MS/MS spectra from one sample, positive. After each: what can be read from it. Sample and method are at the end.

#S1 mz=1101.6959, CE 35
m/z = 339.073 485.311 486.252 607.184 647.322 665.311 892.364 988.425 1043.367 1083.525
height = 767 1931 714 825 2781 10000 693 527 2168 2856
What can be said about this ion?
[M+H]+ of C60H92N8O11; a weak lead is Aureobasidin A, CCC(C)C1NC(=O)C2CCCN2C(=O)C(Cc2ccccc2)N(C)C(=O)C(Cc2ccccc2)NC(=O)C(C(C)C)N(C)C(=O)C(C(C)CC)OC(=O)C(C(C)(C)O)N(C)C(=O)C(CC(C)C)NC(=O)C(C(C)C)N(C)C1=O or something close to it. Retention 41.5 min.
Possible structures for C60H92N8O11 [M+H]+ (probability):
  0.56 Aureobasidin A, CCC(C)C1NC(=O)C2CCCN2C(=O)C(Cc2ccccc2)N(C)C(=O)C(Cc2ccccc2)NC(=O)C(C(C)C)N(C)C(=O)C(C(C)CC)OC(=O)C(C(C)(C)O)N(C)C(=O)C(CC(C)C)NC(=O)C(C(C)C)N(C)C1=O
  0.44 not listed

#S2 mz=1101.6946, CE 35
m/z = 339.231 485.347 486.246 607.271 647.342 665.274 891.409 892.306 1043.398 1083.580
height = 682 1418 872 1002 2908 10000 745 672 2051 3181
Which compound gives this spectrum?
[M+H]+ of C60H92N8O11; a weak lead is Aureobasidin A, CCC(C)C1NC(=O)C2CCCN2C(=O)C(Cc2ccccc2)N(C)C(=O)C(Cc2ccccc2)NC(=O)C(C(C)C)N(C)C(=O)C(C(C)CC)OC(=O)C(C(C)(C)O)N(C)C(=O)C(CC(C)C)NC(=O)C(C(C)C)N(C)C1=O or something close to it. This scan alone may not settle the call. Retention 41.7 min.
Possible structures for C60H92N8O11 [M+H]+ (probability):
  0.52 Aureobasidin A, CCC(C)C1NC(=O)C2CCCN2C(=O)C(Cc2ccccc2)N(C)C(=O)C(Cc2ccccc2)NC(=O)C(C(C)C)N(C)C(=O)C(C(C)CC)OC(=O)C(C(C)(C)O)N(C)C(=O)C(CC(C)C)NC(=O)C(C(C)C)N(C)C1=O
  0.04 CCC(C)C1OC(=O)C(C(C)(C)O)N(C)C(=O)C(CC(C)C)NC(=O)C(C(C)C)N(C)C(=O)C(CC(C)C)NC(=O)C2CCCN2C(=O)C(Cc2ccccc2)N(C)C(=O)C(Cc2ccccc2)NC(=O)C(C(C)C)N(C)C1=O
  0.44 not listed

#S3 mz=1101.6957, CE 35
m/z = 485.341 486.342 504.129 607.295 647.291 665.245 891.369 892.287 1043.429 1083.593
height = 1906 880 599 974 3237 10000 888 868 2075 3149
ann = - - - - - [C33H37N4O11+] - - - -
What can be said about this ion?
[M+H]+ of C60H92N8O11; a weak lead is Aureobasidin A, CCC(C)C1NC(=O)C2CCCN2C(=O)C(Cc2ccccc2)N(C)C(=O)C(Cc2ccccc2)NC(=O)C(C(C)C)N(C)C(=O)C(C(C)CC)OC(=O)C(C(C)(C)O)N(C)C(=O)C(CC(C)C)NC(=O)C(C(C)C)N(C)C1=O or something close to it. Retention 41.4 min.
Possible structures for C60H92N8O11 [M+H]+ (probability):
  0.32 Aureobasidin A, CCC(C)C1NC(=O)C2CCCN2C(=O)C(Cc2ccccc2)N(C)C(=O)C(Cc2ccccc2)NC(=O)C(C(C)C)N(C)C(=O)C(C(C)CC)OC(=O)C(C(C)(C)O)N(C)C(=O)C(CC(C)C)NC(=O)C(C(C)C)N(C)C1=O
  0.03 CCC(C)C1OC(=O)C(C(C)(C)O)N(C)C(=O)C(CC(C)C)NC(=O)C(C(C)C)N(C)C(=O)C(CC(C)C)NC(=O)C2CCCN2C(=O)C(Cc2ccccc2)N(C)C(=O)C(Cc2ccccc2)NC(=O)C(C(C)C)N(C)C1=O
  0.65 not listed

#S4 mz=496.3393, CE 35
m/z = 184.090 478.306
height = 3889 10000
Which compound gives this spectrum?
Best ion formula, uncertain: C24H51NO7P+. This scan alone may not settle the call. Retention 41.8 min.

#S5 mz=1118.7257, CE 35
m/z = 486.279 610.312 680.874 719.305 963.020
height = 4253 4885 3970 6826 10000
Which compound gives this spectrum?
Best ion formula, uncertain: C60H96N9O11+. This ion alone may not settle the call. Some main peaks are unassigned, so the spectrum may be mixed. Retention 41.7 min.

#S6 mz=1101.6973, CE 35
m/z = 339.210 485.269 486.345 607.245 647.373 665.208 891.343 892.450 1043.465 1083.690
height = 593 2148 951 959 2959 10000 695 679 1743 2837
ann = - - - - - - - - - [C60H91N8O10+ (H2O lost)]
What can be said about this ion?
[M+H]+ of C60H92N8O11; a weak lead is Aureobasidin A, CCC(C)C1NC(=O)C2CCCN2C(=O)C(Cc2ccccc2)N(C)C(=O)C(Cc2ccccc2)NC(=O)C(C(C)C)N(C)C(=O)C(C(C)CC)OC(=O)C(C(C)(C)O)N(C)C(=O)C(CC(C)C)NC(=O)C(C(C)C)N(C)C1=O or something close to it. This scan alone may not settle the call. Retention 41.7 min.
Possible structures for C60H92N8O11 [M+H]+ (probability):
  0.52 Aureobasidin A, CCC(C)C1NC(=O)C2CCCN2C(=O)C(Cc2ccccc2)N(C)C(=O)C(Cc2ccccc2)NC(=O)C(C(C)C)N(C)C(=O)C(C(C)CC)OC(=O)C(C(C)(C)O)N(C)C(=O)C(CC(C)C)NC(=O)C(C(C)C)N(C)C1=O
  0.04 CCC(C)C1OC(=O)C(C(C)(C)O)N(C)C(=O)C(CC(C)C)NC(=O)C(C(C)C)N(C)C(=O)C(CC(C)C)NC(=O)C2CCCN2C(=O)C(Cc2ccccc2)N(C)C(=O)C(Cc2ccccc2)NC(=O)C(C(C)C)N(C)C1=O
  0.44 not listed

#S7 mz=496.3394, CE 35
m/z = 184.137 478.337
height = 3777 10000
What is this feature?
Best ion formula, uncertain: C24H51NO7P+. This scan alone may not settle the call. Some main peaks are unassigned, so the spectrum may be mixed. Retention 41.8 min.

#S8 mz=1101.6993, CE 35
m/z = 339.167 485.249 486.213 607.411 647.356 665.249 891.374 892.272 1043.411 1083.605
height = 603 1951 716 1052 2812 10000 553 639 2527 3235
ann = - - - - - [C33H37N4O11+] - - - -
What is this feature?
[M+H]+ of C60H92N8O11; a weak lead is Aureobasidin A, CCC(C)C1NC(=O)C2CCCN2C(=O)C(Cc2ccccc2)N(C)C(=O)C(Cc2ccccc2)NC(=O)C(C(C)C)N(C)C(=O)C(C(C)CC)OC(=O)C(C(C)(C)O)N(C)C(=O)C(CC(C)C)NC(=O)C(C(C)C)N(C)C1=O or something close to it. This scan alone may not settle the call. Retention 41.6 min.
Possible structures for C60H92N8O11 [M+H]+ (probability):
  0.52 Aureobasidin A, CCC(C)C1NC(=O)C2CCCN2C(=O)C(Cc2ccccc2)N(C)C(=O)C(Cc2ccccc2)NC(=O)C(C(C)C)N(C)C(=O)C(C(C)CC)OC(=O)C(C(C)(C)O)N(C)C(=O)C(CC(C)C)NC(=O)C(C(C)C)N(C)C1=O
  0.04 CCC(C)C1OC(=O)C(C(C)(C)O)N(C)C(=O)C(CC(C)C)NC(=O)C(C(C)C)N(C)C(=O)C(CC(C)C)NC(=O)C2CCCN2C(=O)C(Cc2ccccc2)N(C)C(=O)C(Cc2ccccc2)NC(=O)C(C(C)C)N(C)C1=O
  0.44 not listed

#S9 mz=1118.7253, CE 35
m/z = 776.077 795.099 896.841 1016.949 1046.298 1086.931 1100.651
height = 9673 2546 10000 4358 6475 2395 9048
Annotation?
Best ion formula, uncertain: C60H96N9O11+. This ion alone may not settle the call. Some main peaks are unassigned, so the spectrum may be mixed. Retention 41.5 min.

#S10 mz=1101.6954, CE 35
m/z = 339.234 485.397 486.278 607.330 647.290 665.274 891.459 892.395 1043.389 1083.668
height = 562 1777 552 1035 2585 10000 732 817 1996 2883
ann = - - - - - [C35H41N2O11+] [C45H63N8O11+] - - -
What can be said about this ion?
[M+H]+ of C60H92N8O11; a weak lead is Aureobasidin A, CCC(C)C1NC(=O)C2CCCN2C(=O)C(Cc2ccccc2)N(C)C(=O)C(Cc2ccccc2)NC(=O)C(C(C)C)N(C)C(=O)C(C(C)CC)OC(=O)C(C(C)(C)O)N(C)C(=O)C(CC(C)C)NC(=O)C(C(C)C)N(C)C1=O or something close to it. This scan alone may not settle the call. Retention 41.5 min.
Possible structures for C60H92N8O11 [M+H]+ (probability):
  0.52 Aureobasidin A, CCC(C)C1NC(=O)C2CCCN2C(=O)C(Cc2ccccc2)N(C)C(=O)C(Cc2ccccc2)NC(=O)C(C(C)C)N(C)C(=O)C(C(C)CC)OC(=O)C(C(C)(C)O)N(C)C(=O)C(CC(C)C)NC(=O)C(C(C)C)N(C)C1=O
  0.48 not listed

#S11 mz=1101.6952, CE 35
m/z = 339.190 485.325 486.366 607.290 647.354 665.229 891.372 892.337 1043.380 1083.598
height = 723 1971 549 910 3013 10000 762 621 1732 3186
ann = - - - - - [C30H33N8O10+] - - - -
What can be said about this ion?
[M+H]+ of C60H92N8O11; a weak lead is Aureobasidin A, CCC(C)C1NC(=O)C2CCCN2C(=O)C(Cc2ccccc2)N(C)C(=O)C(Cc2ccccc2)NC(=O)C(C(C)C)N(C)C(=O)C(C(C)CC)OC(=O)C(C(C)(C)O)N(C)C(=O)C(CC(C)C)NC(=O)C(C(C)C)N(C)C1=O or something close to it. This scan alone may not settle the call. Retention 41.8 min.
Possible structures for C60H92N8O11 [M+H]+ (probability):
  0.52 Aureobasidin A, CCC(C)C1NC(=O)C2CCCN2C(=O)C(Cc2ccccc2)N(C)C(=O)C(Cc2ccccc2)NC(=O)C(C(C)C)N(C)C(=O)C(C(C)CC)OC(=O)C(C(C)(C)O)N(C)C(=O)C(CC(C)C)NC(=O)C(C(C)C)N(C)C1=O
  0.04 CCC(C)C1OC(=O)C(C(C)(C)O)N(C)C(=O)C(CC(C)C)NC(=O)C(C(C)C)N(C)C(=O)C(CC(C)C)NC(=O)C2CCCN2C(=O)C(Cc2ccccc2)N(C)C(=O)C(Cc2ccccc2)NC(=O)C(C(C)C)N(C)C1=O
  0.44 not listed

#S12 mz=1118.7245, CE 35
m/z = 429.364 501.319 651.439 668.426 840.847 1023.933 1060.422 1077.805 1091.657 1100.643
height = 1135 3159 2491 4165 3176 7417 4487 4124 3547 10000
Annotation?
Best ion formula, uncertain: C60H96N9O11+. This ion alone may not settle the call. Some main peaks are unassigned, so the spectrum may be mixed. Retention 41.6 min.

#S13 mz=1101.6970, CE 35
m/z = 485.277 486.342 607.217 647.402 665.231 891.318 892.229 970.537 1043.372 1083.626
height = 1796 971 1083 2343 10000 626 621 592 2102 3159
ann = - - - - [C30H33N8O10+] - - - - -
Identity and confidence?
[M+H]+ of C60H92N8O11; a weak lead is Aureobasidin A, CCC(C)C1NC(=O)C2CCCN2C(=O)C(Cc2ccccc2)N(C)C(=O)C(Cc2ccccc2)NC(=O)C(C(C)C)N(C)C(=O)C(C(C)CC)OC(=O)C(C(C)(C)O)N(C)C(=O)C(CC(C)C)NC(=O)C(C(C)C)N(C)C1=O or something close to it. This scan alone may not settle the call. Retention 41.6 min.
Possible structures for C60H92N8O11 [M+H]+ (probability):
  0.52 Aureobasidin A, CCC(C)C1NC(=O)C2CCCN2C(=O)C(Cc2ccccc2)N(C)C(=O)C(Cc2ccccc2)NC(=O)C(C(C)C)N(C)C(=O)C(C(C)CC)OC(=O)C(C(C)(C)O)N(C)C(=O)C(CC(C)C)NC(=O)C(C(C)C)N(C)C1=O
  0.04 CCC(C)C1OC(=O)C(C(C)(C)O)N(C)C(=O)C(CC(C)C)NC(=O)C(C(C)C)N(C)C(=O)C(CC(C)C)NC(=O)C2CCCN2C(=O)C(Cc2ccccc2)N(C)C(=O)C(Cc2ccccc2)NC(=O)C(C(C)C)N(C)C1=O
  0.44 not listed

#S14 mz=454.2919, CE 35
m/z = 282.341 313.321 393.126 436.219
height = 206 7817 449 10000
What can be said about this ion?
Best ion formula, uncertain: C21H45NO7P+. This scan alone may not settle the call. Some main peaks are unassigned, so the spectrum may be mixed. Retention 41.4 min.

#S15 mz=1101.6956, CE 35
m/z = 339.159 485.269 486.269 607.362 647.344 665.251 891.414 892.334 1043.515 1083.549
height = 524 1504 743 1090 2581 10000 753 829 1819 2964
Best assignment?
[M+H]+ of C60H92N8O11; a weak lead is Aureobasidin A, CCC(C)C1NC(=O)C2CCCN2C(=O)C(Cc2ccccc2)N(C)C(=O)C(Cc2ccccc2)NC(=O)C(C(C)C)N(C)C(=O)C(C(C)CC)OC(=O)C(C(C)(C)O)N(C)C(=O)C(CC(C)C)NC(=O)C(C(C)C)N(C)C1=O or something close to it. This scan alone may not settle the call. Retention 41.4 min.
Possible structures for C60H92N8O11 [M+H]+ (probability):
  0.52 Aureobasidin A, CCC(C)C1NC(=O)C2CCCN2C(=O)C(Cc2ccccc2)N(C)C(=O)C(Cc2ccccc2)NC(=O)C(C(C)C)N(C)C(=O)C(C(C)CC)OC(=O)C(C(C)(C)O)N(C)C(=O)C(CC(C)C)NC(=O)C(C(C)C)N(C)C1=O
  0.48 not listed

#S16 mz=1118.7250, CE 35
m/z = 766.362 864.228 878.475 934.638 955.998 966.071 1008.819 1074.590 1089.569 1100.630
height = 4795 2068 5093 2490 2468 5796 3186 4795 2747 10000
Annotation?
Best ion formula, uncertain: C60H96N9O11+. This ion alone may not settle the call. Some main peaks are unassigned, so the spectrum may be mixed. Retention 41.8 min.

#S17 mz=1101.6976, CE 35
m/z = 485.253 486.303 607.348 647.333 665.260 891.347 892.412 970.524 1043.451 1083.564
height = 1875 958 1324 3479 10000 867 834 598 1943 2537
ann = - - - - [C32H37N6O10+] - - - - -
Identity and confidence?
[M+H]+ of C60H92N8O11; a weak lead is Aureobasidin A, CCC(C)C1NC(=O)C2CCCN2C(=O)C(Cc2ccccc2)N(C)C(=O)C(Cc2ccccc2)NC(=O)C(C(C)C)N(C)C(=O)C(C(C)CC)OC(=O)C(C(C)(C)O)N(C)C(=O)C(CC(C)C)NC(=O)C(C(C)C)N(C)C1=O or something close to it. This scan alone may not settle the call. Retention 41.7 min.
Possible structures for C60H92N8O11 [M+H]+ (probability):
  0.52 Aureobasidin A, CCC(C)C1NC(=O)C2CCCN2C(=O)C(Cc2ccccc2)N(C)C(=O)C(Cc2ccccc2)NC(=O)C(C(C)C)N(C)C(=O)C(C(C)CC)OC(=O)C(C(C)(C)O)N(C)C(=O)C(CC(C)C)NC(=O)C(C(C)C)N(C)C1=O
  0.04 CCC(C)C1OC(=O)C(C(C)(C)O)N(C)C(=O)C(CC(C)C)NC(=O)C(C(C)C)N(C)C(=O)C(CC(C)C)NC(=O)C2CCCN2C(=O)C(Cc2ccccc2)N(C)C(=O)C(Cc2ccccc2)NC(=O)C(C(C)C)N(C)C1=O
  0.44 not listed

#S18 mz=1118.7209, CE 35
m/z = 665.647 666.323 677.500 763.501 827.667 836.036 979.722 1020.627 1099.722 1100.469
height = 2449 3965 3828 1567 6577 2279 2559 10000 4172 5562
ann = - - - - - - - [C57H82N9O8+ (C3H14O3 lost)] - -
What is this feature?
Best ion formula, uncertain: C60H96N9O11+. This ion alone may not settle the call. Retention 41.4 min.

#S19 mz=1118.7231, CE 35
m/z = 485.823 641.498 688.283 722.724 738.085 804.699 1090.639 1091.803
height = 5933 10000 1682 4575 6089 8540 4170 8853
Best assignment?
Best ion formula, uncertain: C60H96N9O11+. This ion alone may not settle the call. Some main peaks are unassigned, so the spectrum may be mixed. Retention 41.5 min.

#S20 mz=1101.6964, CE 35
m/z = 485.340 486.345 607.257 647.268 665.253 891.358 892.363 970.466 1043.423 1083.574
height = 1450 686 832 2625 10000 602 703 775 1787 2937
ann = - - - - [C32H37N6O10+] - - - - -
Annotation?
[M+H]+ of C60H92N8O11; a weak lead is Aureobasidin A, CCC(C)C1NC(=O)C2CCCN2C(=O)C(Cc2ccccc2)N(C)C(=O)C(Cc2ccccc2)NC(=O)C(C(C)C)N(C)C(=O)C(C(C)CC)OC(=O)C(C(C)(C)O)N(C)C(=O)C(CC(C)C)NC(=O)C(C(C)C)N(C)C1=O or something close to it. This scan alone may not settle the call. Retention 41.4 min.
Possible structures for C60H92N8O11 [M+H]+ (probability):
  0.52 Aureobasidin A, CCC(C)C1NC(=O)C2CCCN2C(=O)C(Cc2ccccc2)N(C)C(=O)C(Cc2ccccc2)NC(=O)C(C(C)C)N(C)C(=O)C(C(C)CC)OC(=O)C(C(C)(C)O)N(C)C(=O)C(CC(C)C)NC(=O)C(C(C)C)N(C)C1=O
  0.48 not listed

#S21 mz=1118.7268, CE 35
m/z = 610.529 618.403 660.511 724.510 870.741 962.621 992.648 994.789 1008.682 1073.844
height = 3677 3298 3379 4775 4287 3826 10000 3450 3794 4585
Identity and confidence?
Best ion formula, uncertain: C60H96N9O11+. This ion alone may not settle the call. Retention 41.6 min.

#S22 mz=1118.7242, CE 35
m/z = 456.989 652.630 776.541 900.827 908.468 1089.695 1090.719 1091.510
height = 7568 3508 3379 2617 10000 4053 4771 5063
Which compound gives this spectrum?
Best ion formula, uncertain: C60H96N9O11+. This ion alone may not settle the call. Retention 41.7 min.

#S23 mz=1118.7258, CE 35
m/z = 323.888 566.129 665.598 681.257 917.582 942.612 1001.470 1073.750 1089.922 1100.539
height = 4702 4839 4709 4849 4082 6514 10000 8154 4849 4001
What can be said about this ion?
Best ion formula, uncertain: C60H96N9O11+. This ion alone may not settle the call. Some main peaks are unassigned, so the spectrum may be mixed. Retention 41.6 min.

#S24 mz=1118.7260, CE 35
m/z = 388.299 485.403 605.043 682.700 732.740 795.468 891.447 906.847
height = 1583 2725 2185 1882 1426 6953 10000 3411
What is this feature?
Best ion formula, uncertain: C60H96N9O11+. This ion alone may not settle the call. Retention 41.4 min.

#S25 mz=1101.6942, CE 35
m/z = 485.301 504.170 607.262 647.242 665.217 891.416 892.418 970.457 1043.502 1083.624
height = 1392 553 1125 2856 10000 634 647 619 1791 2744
ann = - - - - [C31H33N6O11+] - - - - -
Best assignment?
[M+H]+ of C60H92N8O11; a weak lead is Aureobasidin A, CCC(C)C1NC(=O)C2CCCN2C(=O)C(Cc2ccccc2)N(C)C(=O)C(Cc2ccccc2)NC(=O)C(C(C)C)N(C)C(=O)C(C(C)CC)OC(=O)C(C(C)(C)O)N(C)C(=O)C(CC(C)C)NC(=O)C(C(C)C)N(C)C1=O or something close to it. This scan alone may not settle the call. Retention 41.5 min.
Possible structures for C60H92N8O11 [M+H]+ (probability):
  0.52 Aureobasidin A, CCC(C)C1NC(=O)C2CCCN2C(=O)C(Cc2ccccc2)N(C)C(=O)C(Cc2ccccc2)NC(=O)C(C(C)C)N(C)C(=O)C(C(C)CC)OC(=O)C(C(C)(C)O)N(C)C(=O)C(CC(C)C)NC(=O)C(C(C)C)N(C)C1=O
  0.48 not listed

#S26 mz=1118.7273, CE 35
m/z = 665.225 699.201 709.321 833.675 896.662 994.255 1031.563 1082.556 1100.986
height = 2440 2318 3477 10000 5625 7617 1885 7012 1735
ann = - - [C35H45N6O10+] - - - - - -
Identity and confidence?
Best ion formula, uncertain: C60H96N9O11+. This ion alone may not settle the call. Retention 41.6 min.

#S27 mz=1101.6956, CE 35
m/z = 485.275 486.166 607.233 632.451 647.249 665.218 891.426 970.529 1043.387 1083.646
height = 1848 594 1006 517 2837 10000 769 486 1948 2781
ann = - - - - - [C31H33N6O11+] - - - -
Best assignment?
[M+H]+ of C60H92N8O11; a weak lead is Aureobasidin A, CCC(C)C1NC(=O)C2CCCN2C(=O)C(Cc2ccccc2)N(C)C(=O)C(Cc2ccccc2)NC(=O)C(C(C)C)N(C)C(=O)C(C(C)CC)OC(=O)C(C(C)(C)O)N(C)C(=O)C(CC(C)C)NC(=O)C(C(C)C)N(C)C1=O or something close to it. This scan alone may not settle the call. Retention 41.8 min.
Possible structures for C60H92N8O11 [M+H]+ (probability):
  0.52 Aureobasidin A, CCC(C)C1NC(=O)C2CCCN2C(=O)C(Cc2ccccc2)N(C)C(=O)C(Cc2ccccc2)NC(=O)C(C(C)C)N(C)C(=O)C(C(C)CC)OC(=O)C(C(C)(C)O)N(C)C(=O)C(CC(C)C)NC(=O)C(C(C)C)N(C)C1=O
  0.04 CCC(C)C1OC(=O)C(C(C)(C)O)N(C)C(=O)C(CC(C)C)NC(=O)C(C(C)C)N(C)C(=O)C(CC(C)C)NC(=O)C2CCCN2C(=O)C(Cc2ccccc2)N(C)C(=O)C(Cc2ccccc2)NC(=O)C(C(C)C)N(C)C1=O
  0.44 not listed

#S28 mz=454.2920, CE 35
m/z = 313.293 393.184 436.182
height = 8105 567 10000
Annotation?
Best ion formula, uncertain: C21H45NO7P+. This scan alone may not settle the call. Some main peaks are unassigned, so the spectrum may be mixed. Retention 41.4 min.

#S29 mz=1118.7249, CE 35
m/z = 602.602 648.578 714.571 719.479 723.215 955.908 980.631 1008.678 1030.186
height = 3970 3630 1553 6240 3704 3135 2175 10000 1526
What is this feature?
Best ion formula, uncertain: C60H96N9O11+. This ion alone may not settle the call. Retention 41.7 min.

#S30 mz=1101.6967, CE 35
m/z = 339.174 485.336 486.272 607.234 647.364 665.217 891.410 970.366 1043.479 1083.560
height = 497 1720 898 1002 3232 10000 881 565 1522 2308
ann = - - - - - [C31H33N6O11+] - - - -
Which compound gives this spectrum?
[M+H]+ of C60H92N8O11; a weak lead is Aureobasidin A, CCC(C)C1NC(=O)C2CCCN2C(=O)C(Cc2ccccc2)N(C)C(=O)C(Cc2ccccc2)NC(=O)C(C(C)C)N(C)C(=O)C(C(C)CC)OC(=O)C(C(C)(C)O)N(C)C(=O)C(CC(C)C)NC(=O)C(C(C)C)N(C)C1=O or something close to it. This scan alone may not settle the call. Retention 41.6 min.
Possible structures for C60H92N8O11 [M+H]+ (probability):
  0.52 Aureobasidin A, CCC(C)C1NC(=O)C2CCCN2C(=O)C(Cc2ccccc2)N(C)C(=O)C(Cc2ccccc2)NC(=O)C(C(C)C)N(C)C(=O)C(C(C)CC)OC(=O)C(C(C)(C)O)N(C)C(=O)C(CC(C)C)NC(=O)C(C(C)C)N(C)C1=O
  0.04 CCC(C)C1OC(=O)C(C(C)(C)O)N(C)C(=O)C(CC(C)C)NC(=O)C(C(C)C)N(C)C(=O)C(CC(C)C)NC(=O)C2CCCN2C(=O)C(Cc2ccccc2)N(C)C(=O)C(Cc2ccccc2)NC(=O)C(C(C)C)N(C)C1=O
  0.44 not listed

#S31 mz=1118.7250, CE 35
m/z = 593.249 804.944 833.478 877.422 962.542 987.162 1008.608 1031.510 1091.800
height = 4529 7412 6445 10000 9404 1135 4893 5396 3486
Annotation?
Best ion formula, uncertain: C60H96N9O11+. This ion alone may not settle the call. Some main peaks are unassigned, so the spectrum may be mixed. Retention 41.5 min.

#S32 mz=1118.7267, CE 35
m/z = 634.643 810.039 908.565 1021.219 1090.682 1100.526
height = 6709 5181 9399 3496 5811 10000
ann = - - - - [C58H92N9O11+ (C2H4 lost)] -
Identity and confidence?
Best ion formula, uncertain: C60H96N9O11+. This ion alone may not settle the call. Retention 41.4 min.

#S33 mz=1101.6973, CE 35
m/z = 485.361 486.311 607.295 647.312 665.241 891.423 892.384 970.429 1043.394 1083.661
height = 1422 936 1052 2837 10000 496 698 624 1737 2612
ann = - - - - [C33H37N4O11+] - - - - -
Annotation?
[M+H]+ of C60H92N8O11; a weak lead is Aureobasidin A, CCC(C)C1NC(=O)C2CCCN2C(=O)C(Cc2ccccc2)N(C)C(=O)C(Cc2ccccc2)NC(=O)C(C(C)C)N(C)C(=O)C(C(C)CC)OC(=O)C(C(C)(C)O)N(C)C(=O)C(CC(C)C)NC(=O)C(C(C)C)N(C)C1=O or something close to it. This scan alone may not settle the call. Retention 41.7 min.
Possible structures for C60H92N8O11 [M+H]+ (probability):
  0.52 Aureobasidin A, CCC(C)C1NC(=O)C2CCCN2C(=O)C(Cc2ccccc2)N(C)C(=O)C(Cc2ccccc2)NC(=O)C(C(C)C)N(C)C(=O)C(C(C)CC)OC(=O)C(C(C)(C)O)N(C)C(=O)C(CC(C)C)NC(=O)C(C(C)C)N(C)C1=O
  0.04 CCC(C)C1OC(=O)C(C(C)(C)O)N(C)C(=O)C(CC(C)C)NC(=O)C(C(C)C)N(C)C(=O)C(CC(C)C)NC(=O)C2CCCN2C(=O)C(Cc2ccccc2)N(C)C(=O)C(Cc2ccccc2)NC(=O)C(C(C)C)N(C)C1=O
  0.44 not listed

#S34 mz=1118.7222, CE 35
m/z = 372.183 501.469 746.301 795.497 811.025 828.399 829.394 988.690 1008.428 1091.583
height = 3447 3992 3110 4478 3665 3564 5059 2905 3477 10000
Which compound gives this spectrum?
Best ion formula, uncertain: C60H96N9O11+. This ion alone may not settle the call. Some main peaks are unassigned, so the spectrum may be mixed. Retention 41.8 min.

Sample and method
Study organism: Brassica oleracea var. capitata
Acquired on: LTQ-FT (Thermo Fisher Scientific)
Run details: cultivar: T-767; organism: Brassica oleracea var. capitata; tissue: leaf
Dataset: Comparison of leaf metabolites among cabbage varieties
